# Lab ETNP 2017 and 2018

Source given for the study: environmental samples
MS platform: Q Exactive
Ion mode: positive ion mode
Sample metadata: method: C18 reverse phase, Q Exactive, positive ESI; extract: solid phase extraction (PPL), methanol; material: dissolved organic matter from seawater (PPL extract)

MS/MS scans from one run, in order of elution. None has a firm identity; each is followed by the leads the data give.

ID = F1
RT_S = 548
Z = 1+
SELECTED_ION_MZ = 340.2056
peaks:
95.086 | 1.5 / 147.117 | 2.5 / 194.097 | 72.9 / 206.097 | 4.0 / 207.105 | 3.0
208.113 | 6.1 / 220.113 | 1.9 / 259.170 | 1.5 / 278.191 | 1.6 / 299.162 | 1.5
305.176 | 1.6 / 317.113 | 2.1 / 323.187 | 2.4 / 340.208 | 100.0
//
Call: Ranked ion formulas (unconfirmed): C25H26N+ 0.71; C17H30N3O2S+ 0.12. Assuming C25H26N+: fragment formulas: 208.113 C15H14N+, 206.097 C15H12N+, 194.097 C14H12N+.

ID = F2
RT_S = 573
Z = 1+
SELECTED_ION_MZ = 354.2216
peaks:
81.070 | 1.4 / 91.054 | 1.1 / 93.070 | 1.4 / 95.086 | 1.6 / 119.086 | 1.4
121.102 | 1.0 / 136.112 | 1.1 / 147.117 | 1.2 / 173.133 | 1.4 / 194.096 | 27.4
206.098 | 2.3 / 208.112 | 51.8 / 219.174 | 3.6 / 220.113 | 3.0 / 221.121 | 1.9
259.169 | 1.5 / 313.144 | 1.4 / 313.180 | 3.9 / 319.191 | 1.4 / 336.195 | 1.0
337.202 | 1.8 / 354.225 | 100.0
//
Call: Ranked ion formulas (unconfirmed): C26H28N+ 0.65. Assuming C26H28N+: main product ions: 220.113 C16H14N+, 208.112 C15H14N+, 194.096 C14H12N+.

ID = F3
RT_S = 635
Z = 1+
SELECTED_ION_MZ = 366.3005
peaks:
79.054 | 6.2 [C6H7+] / 81.070 | 20.8 [C6H9+] / 83.086 | 8.5 [C6H11+] / 85.101 | 22.1 [C6H13+] / 89.060 | 50.2
91.054 | 22.7 [C7H7+] / 93.070 | 8.1 [C7H9+] / 95.049 | 9.3 [C6H7O+] / 95.086 | 20.4 [C7H11+] / 105.070 | 9.2 [C8H9+]
107.086 | 11.2 [C8H11+] / 109.101 | 18.6 [C8H13+] / 121.101 | 11.2 [C9H13+] / 123.117 | 7.4 [C9H15+] / 127.111 | 17.6 [C8H15O+]
131.086 | 6.1 [C10H11+] / 133.086 | 26.3 / 133.101 | 8.2 [C10H13+] / 147.117 | 6.6 [C11H15+] / 149.133 | 8.1 [C11H17+]
179.143 | 15.8 [C12H19O+] / 195.123 | 29.3 / 303.268 | 45.3 [C21H35O+ (loss of CH5NO2)] / 321.279 | 13.7 [C21H37O2+ (loss of CH3NO)] / 331.263 | 37.1 [C22H35O2+ (loss of H2O + NH3)]
348.290 | 6.2 [C22H38NO2+ (loss of H2O)] / 349.271 | 100.0 / 366.297 | 23.8 [C22H40NO3+ (precursor)]
//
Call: Ion formula C22H40NO3+; adduct and structure open.

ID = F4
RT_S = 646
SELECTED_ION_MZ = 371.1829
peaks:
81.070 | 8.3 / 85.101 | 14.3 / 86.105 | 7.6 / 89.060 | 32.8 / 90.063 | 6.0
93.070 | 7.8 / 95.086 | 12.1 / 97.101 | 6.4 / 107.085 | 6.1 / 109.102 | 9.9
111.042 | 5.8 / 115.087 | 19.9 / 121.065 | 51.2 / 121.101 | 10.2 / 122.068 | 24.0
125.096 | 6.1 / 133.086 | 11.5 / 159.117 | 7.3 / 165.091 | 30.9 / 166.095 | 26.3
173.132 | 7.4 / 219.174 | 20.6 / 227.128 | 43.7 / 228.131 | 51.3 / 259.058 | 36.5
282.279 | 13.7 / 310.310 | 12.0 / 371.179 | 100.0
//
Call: By mass alone: 165.091 C10H13O2+, 159.117 C12H15+, 133.086 C6H13O3+, 121.101 C9H13+, 121.065 C8H9O+, 115.087 C5H11N2O+, 109.102 C8H13+, 107.085 C8H11+, 97.101 C7H13+, 95.086 C7H11+, 93.070 C7H9+, 89.060 C4H9O2+, 85.101 C6H13+, 81.070 C6H9+. Possible markers: 133.086 (polyethylene glycol unit), 89.060 (polyethylene glycol unit).

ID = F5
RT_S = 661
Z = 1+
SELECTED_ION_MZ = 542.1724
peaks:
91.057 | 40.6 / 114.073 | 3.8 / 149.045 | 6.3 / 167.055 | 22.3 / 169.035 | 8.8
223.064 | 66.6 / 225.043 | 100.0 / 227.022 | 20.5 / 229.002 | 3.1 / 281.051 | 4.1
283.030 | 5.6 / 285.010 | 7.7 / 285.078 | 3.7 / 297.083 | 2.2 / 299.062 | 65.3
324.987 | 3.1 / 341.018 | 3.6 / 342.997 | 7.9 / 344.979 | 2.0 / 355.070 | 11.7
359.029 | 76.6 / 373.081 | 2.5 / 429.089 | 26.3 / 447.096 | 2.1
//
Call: Reads as siloxane background ion.

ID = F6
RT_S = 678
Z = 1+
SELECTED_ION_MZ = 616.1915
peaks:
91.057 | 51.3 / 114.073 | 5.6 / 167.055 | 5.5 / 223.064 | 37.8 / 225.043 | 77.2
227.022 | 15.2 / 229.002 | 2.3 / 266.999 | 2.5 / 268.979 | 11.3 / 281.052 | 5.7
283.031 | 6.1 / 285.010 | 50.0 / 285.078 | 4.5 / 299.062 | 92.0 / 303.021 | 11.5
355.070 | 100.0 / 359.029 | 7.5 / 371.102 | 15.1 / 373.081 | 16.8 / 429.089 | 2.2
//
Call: Reads as siloxane background ion.

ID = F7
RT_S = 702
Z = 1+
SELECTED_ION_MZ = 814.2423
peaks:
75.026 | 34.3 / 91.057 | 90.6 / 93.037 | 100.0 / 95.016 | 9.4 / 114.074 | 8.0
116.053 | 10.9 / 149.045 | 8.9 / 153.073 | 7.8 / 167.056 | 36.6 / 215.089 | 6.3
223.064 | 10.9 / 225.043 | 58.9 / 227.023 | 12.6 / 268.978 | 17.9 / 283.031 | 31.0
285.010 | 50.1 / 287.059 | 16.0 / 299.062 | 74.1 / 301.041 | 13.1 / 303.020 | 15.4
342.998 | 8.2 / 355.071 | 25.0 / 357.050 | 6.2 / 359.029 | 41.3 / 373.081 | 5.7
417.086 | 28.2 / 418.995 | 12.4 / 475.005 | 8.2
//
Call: Reads as siloxane background ion.

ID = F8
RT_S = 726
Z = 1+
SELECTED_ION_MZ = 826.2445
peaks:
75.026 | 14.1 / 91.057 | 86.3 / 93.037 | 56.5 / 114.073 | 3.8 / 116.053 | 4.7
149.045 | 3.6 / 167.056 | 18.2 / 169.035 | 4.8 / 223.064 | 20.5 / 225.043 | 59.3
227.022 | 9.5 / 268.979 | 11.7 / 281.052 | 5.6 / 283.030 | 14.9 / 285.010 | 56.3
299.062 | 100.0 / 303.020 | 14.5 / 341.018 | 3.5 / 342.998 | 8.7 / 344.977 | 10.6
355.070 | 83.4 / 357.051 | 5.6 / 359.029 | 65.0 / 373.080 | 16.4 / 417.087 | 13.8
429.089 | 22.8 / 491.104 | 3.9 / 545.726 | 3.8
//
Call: Reads as siloxane background ion.
